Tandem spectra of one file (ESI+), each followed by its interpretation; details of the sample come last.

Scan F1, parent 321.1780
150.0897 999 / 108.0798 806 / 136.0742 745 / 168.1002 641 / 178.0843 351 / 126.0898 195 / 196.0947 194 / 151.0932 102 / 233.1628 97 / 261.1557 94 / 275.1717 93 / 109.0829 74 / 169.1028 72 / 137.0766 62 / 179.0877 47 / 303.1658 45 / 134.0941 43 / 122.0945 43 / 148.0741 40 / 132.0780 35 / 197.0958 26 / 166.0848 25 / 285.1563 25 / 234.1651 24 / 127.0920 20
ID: Likely formula C17H24N2O4 ([M+H]+, ion C17H25N2O4+). Confidence 0.90. Observed at 304 s.
Peak assignments: 108.0798 C7H10N+ | 122.0945 C8H12N+ | 126.0898 C7H12NO+ | 136.0742 C8H10NO+ | 150.0897 C9H12NO+ | 168.1002 C9H14NO2+ | 178.0843 C10H12NO2+ | 196.0947 C10H14NO3+ | 233.1628 C14H21N2O+ (loss of C3H4O3) | 275.1717 C16H23N2O2+ (loss of CH2O2)

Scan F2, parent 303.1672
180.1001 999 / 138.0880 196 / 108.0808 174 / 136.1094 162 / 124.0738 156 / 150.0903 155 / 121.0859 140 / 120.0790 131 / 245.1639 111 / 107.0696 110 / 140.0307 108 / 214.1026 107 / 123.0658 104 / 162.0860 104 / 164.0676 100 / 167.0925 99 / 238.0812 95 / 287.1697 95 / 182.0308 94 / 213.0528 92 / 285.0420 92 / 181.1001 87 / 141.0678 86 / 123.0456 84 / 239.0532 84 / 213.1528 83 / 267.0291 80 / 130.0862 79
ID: Tentative composition C17H23N2O3+. A better scan would help confirm this. Confidence 0.71. Observed at 304 s.
Peak assignments: 107.0696 C4H11O3+ | 108.0808 C7H10N+ | 120.0790 C8H10N+ | 121.0859 C5H13O3+ | 124.0738 C7H10NO+ | 130.0862 C6H12NO2+ | 141.0678 C11H9+ | 150.0903 C9H12NO+ | 180.1001 C10H14NO2+ | 181.1001 C14H13+ | 245.1639 C15H21N2O+ (loss of C2H2O2)

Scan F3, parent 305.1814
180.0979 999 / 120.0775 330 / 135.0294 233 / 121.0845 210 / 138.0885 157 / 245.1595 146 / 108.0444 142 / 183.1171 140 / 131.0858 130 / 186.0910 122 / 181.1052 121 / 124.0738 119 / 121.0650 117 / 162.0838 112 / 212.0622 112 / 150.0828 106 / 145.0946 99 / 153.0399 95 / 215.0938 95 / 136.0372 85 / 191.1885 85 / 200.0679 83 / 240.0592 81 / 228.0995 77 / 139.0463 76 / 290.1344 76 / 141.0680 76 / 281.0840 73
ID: Mass differences fit C2H4O2 to 245.1595. Fragments with one fitting formula: 121.0845 C5H13O3+. Observed at 312 s.

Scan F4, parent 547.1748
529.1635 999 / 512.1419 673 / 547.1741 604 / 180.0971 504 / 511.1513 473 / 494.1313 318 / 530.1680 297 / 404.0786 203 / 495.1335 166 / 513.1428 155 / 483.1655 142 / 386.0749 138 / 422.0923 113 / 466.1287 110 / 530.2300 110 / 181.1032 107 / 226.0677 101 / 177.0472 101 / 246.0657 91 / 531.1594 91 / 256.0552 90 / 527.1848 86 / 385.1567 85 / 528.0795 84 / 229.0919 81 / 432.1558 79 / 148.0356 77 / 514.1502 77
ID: Tentative formulas, best first: C26H31N2O9S+, score 0.21. Mass differences fit H2O to 529.1635, 2 H2O to 511.1513. Observed at 320 s.

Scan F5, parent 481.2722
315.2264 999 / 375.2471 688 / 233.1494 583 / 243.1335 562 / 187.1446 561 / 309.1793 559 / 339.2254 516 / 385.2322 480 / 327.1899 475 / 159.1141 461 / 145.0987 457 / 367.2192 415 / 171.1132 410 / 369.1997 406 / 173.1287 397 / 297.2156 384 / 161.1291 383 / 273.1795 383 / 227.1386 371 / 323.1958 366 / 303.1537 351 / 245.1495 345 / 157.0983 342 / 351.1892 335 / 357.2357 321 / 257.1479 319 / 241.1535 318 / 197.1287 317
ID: Tentative formulas, best first: C25H41N2O5S+, score 0.09. Observed at 323 s.

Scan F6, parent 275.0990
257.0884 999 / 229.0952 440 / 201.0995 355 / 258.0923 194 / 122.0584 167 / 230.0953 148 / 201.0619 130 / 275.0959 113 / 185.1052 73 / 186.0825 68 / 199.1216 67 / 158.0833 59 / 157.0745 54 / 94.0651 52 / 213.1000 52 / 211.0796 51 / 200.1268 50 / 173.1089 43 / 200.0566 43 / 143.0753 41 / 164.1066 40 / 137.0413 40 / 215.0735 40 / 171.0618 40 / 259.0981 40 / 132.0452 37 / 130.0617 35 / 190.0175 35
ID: Tentative composition C14H15N2O4+. A better scan would help confirm this. Confidence 0.69. Observed at 327 s.
Peak assignments: 94.0651 C6H8N+ | 122.0584 C7H8NO+ | 157.0745 C10H9N2+ | 173.1089 C11H13N2+ | 185.1052 C12H13N2+ (loss of C2H2O4) | 213.1000 C13H13N2O+ (loss of CH2O3) | 229.0952 C13H13N2O2+ (loss of CH2O2) | 257.0884 C14H13N2O3+ (loss of H2O)

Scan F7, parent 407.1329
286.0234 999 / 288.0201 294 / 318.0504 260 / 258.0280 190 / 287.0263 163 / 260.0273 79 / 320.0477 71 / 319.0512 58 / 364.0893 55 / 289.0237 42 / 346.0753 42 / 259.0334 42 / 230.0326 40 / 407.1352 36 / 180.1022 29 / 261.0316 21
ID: C20H23ClN2O5, seen as [M+H]+; assigned to Amlodipine metabolite M9, CCOC(=O)c1c(COCCN)nc(C)c(C(=O)OC)c1-c1ccccc1Cl. Much of the strong signal is not assigned to this ion. Observed at 328 s.

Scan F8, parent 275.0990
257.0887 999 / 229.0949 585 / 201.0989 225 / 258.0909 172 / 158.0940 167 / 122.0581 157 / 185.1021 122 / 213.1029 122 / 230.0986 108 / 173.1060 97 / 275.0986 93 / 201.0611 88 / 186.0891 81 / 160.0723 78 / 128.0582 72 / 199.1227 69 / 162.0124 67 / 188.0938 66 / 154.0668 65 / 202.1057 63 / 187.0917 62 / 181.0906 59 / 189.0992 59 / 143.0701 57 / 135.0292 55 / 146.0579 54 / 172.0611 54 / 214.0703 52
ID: Tentative composition C14H15N2O4+. A better scan would help confirm this. Confidence 0.65. Observed at 329 s.
Peak assignments: 122.0581 C7H8NO+ | 143.0701 C7H11O3+ | 146.0579 C9H8NO+ | 172.0611 C7H10NO4+ | 173.1060 C11H13N2+ | 186.0891 C12H12NO+ (loss of C2H3NO3) | 213.1029 C13H13N2O+ (loss of CH2O3) | 229.0949 C13H13N2O2+ (loss of CH2O2) | 257.0887 C14H13N2O3+ (loss of H2O) | 275.0986 precursor

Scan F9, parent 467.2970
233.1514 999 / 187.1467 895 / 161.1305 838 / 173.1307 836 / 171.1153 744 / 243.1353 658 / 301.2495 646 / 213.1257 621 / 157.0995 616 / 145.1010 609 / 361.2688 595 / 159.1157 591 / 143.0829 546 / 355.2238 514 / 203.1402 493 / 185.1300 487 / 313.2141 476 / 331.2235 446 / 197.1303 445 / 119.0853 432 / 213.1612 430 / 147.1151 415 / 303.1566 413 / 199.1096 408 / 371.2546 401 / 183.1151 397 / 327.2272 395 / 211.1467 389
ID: Tentative composition C26H43O7+. Confidence 0.59. Observed at 329 s.
Peak assignments: 119.0853 C9H11+ | 145.1010 C11H13+ | 147.1151 C11H15+ | 157.0995 C12H13+ | 159.1157 C12H15+ | 161.1305 C12H17+ | 171.1153 C13H15+ | 173.1307 C13H17+ | 183.1151 C14H15+ | 185.1300 C14H17+ | 187.1467 C14H19+ | 197.1303 C15H17+ | 199.1096 C14H15O+ | 203.1402 C14H19O+ | 211.1467 C16H19+ | 213.1257 C15H17O+ | 213.1612 C16H21+ | 233.1514 C15H21O2+ | 243.1353 C16H19O2+ | 301.2495 C21H33O+ | 331.2235 C21H31O3+ | 355.2238 C23H31O3+ | 361.2688 C23H37O3+ | 371.2546 C24H35O3+ (loss of C2H8O4)

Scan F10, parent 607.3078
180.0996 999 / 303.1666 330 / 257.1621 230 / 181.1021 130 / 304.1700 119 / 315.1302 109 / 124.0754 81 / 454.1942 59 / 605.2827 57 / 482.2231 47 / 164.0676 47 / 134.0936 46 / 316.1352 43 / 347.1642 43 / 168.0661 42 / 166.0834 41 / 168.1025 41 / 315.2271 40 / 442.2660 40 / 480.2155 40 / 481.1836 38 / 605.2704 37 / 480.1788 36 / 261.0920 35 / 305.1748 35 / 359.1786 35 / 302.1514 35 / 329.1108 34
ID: Likely formula C33H42N4O7 ([M+H]+, ion C33H43N4O7+). Class: Tetrapyrroles and derivatives. Confidence 0.84. Observed at 331 s.
Peak assignments: 124.0754 C7H10NO+ | 168.0661 C8H10NO3+ | 168.1025 C9H14NO2+ | 315.2271 C16H31N2O4+ | 347.1642 C23H23O3+ | 454.1942 C24H28N3O6+ | 482.2231 C26H32N3O6+

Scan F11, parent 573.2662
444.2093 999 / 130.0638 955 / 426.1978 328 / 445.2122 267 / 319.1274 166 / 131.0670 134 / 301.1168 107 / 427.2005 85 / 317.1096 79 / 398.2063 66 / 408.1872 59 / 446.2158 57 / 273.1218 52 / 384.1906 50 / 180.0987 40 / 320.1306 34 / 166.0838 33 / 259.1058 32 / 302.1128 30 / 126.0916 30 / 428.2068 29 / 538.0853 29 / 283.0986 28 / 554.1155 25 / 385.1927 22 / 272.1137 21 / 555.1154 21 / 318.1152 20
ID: Tentative composition C32H37N4O6+. Confidence 0.61. Observed at 333 s.
Peak assignments: 130.0638 C9H8N+ | 317.1096 C16H17N2O5+ | 319.1274 C16H19N2O5+ | 408.1872 C23H26N3O4+

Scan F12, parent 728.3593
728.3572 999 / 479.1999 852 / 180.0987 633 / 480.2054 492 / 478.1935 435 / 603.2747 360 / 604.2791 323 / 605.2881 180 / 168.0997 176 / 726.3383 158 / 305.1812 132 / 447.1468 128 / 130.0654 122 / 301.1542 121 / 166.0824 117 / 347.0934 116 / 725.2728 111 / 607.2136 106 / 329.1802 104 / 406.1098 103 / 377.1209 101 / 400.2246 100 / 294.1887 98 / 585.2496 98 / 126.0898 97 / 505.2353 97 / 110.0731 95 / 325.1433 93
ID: Tentative formulas, best first: C46H50NO7+, score 0.11. Observed at 334 s.

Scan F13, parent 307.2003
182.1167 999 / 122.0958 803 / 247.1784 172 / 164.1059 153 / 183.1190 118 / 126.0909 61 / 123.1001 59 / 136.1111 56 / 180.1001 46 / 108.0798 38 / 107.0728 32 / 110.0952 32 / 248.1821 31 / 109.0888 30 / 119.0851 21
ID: Tentative composition C17H27N2O3+. Confidence 0.51. Observed at 344 s.
Peak assignments: 122.0958 C8H12N+ | 126.0909 C7H12NO+ | 136.1111 C9H14N+ | 164.1059 C10H14NO+ | 180.1001 C10H14NO2+ | 182.1167 C10H16NO2+ | 247.1784 C15H23N2O+ (loss of C2H4O2)

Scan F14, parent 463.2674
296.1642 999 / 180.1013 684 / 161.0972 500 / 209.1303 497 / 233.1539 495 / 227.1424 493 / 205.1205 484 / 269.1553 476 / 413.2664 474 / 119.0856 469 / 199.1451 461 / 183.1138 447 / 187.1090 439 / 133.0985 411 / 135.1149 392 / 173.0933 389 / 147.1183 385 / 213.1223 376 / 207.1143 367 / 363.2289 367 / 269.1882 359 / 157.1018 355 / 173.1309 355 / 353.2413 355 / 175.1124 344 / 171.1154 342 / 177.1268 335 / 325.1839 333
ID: Tentative composition C26H39O7+. A better scan would help confirm this. Confidence 0.77. Observed at 344 s.
Peak assignments: 119.0856 C9H11+ | 135.1149 C10H15+ | 157.1018 C12H13+ | 161.0972 C11H13O+ | 171.1154 C13H15+ | 173.1309 C13H17+ | 175.1124 C12H15O+ | 177.1268 C12H17O+ | 187.1090 C13H15O+ | 205.1205 C13H17O2+ | 207.1143 C16H15+ | 209.1303 C16H17+ | 227.1424 C16H19O+ | 233.1539 C15H21O2+ | 269.1553 C18H21O2+ | 269.1882 C19H25O+ | 363.2289 C25H31O2+

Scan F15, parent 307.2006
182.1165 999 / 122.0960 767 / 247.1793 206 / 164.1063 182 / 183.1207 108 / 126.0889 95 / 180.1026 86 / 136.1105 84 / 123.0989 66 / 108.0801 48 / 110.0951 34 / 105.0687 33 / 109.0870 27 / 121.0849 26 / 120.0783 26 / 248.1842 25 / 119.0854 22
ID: Tentative composition C17H27N2O3+. Confidence 0.51. Observed at 345 s.
Peak assignments: 108.0801 C7H10N+ | 122.0960 C8H12N+ | 136.1105 C9H14N+ | 164.1063 C10H14NO+ | 180.1026 C10H14NO2+ | 182.1165 C10H16NO2+ | 247.1793 C15H23N2O+ (loss of C2H4O2)

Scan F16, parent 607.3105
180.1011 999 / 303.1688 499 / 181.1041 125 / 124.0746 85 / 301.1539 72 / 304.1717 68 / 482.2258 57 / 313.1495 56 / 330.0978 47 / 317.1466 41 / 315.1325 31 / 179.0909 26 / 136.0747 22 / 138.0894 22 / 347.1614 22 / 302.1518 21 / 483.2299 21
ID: Likely formula C33H42N4O7 ([M+H]+, ion C33H43N4O7+). Class: Tetrapyrroles and derivatives. Confidence 0.88. Observed at 346 s.
Peak assignments: 124.0746 C7H10NO+ | 180.1011 C10H14NO2+ | 301.1539 C17H21N2O3+ | 313.1495 C13H21N4O5+

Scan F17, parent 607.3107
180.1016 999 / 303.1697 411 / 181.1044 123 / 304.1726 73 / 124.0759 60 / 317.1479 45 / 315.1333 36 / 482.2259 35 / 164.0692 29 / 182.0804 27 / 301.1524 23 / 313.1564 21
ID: Likely formula C33H42N4O7 ([M+H]+, ion C33H43N4O7+). Class: Tetrapyrroles and derivatives. Confidence 0.89. Observed at 347 s.
Peak assignments: 124.0759 C7H10NO+ | 180.1016 C10H14NO2+ | 303.1697 C17H23N2O3+

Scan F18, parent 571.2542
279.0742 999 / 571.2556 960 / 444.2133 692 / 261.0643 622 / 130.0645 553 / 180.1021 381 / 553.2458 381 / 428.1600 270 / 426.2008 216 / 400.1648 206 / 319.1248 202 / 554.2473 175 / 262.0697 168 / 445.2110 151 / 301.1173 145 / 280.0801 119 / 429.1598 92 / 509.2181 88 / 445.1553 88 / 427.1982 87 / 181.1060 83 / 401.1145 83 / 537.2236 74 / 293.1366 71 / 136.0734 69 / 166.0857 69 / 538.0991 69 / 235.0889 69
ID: Likely formula C32H34N4O6 ([M+H]+, ion C32H35N4O6+). Confidence 0.74. Observed at 349 s.
Peak assignments: 130.0645 C9H8N+ | 166.0857 C9H12NO2+ | 180.1021 C10H14NO2+ | 261.0643 C16H9N2O2+ | 301.1173 C16H17N2O4+ | 401.1145 C23H17N2O5+ | 429.1598 C29H21N2O2+ | 445.1553 C29H21N2O3+ | 509.2181 C30H29N4O4+ (loss of C2H6O2) | 553.2458 C32H33N4O5+ (loss of H2O) | 571.2556 precursor

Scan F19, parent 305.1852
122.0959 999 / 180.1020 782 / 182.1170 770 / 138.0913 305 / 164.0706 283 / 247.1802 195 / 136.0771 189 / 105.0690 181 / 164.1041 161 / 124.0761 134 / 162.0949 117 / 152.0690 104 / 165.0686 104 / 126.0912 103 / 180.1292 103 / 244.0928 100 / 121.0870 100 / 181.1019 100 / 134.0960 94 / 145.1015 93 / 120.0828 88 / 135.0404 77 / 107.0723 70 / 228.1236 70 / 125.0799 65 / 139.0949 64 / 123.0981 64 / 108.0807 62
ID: Tentative formulas, best first: C17H25N2O3+, score 0.49. Observed at 350 s.

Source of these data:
Source: Homo sapiens
Mass spectrometer: maXis
Study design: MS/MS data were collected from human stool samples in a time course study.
Material: stool
Method: maXis instrument, MS/MS
Project: Human Stool Study from Human Stool
